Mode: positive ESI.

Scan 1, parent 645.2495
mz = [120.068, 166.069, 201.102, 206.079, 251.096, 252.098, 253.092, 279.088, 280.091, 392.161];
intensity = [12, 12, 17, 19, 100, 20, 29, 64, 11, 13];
Unknown. Retention time: 324 s.

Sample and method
Organism: Homo sapiens
Mass spectrometer: maXis
Material: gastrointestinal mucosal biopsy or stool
Method: aqueous extract, maXis
Study: Human dataset
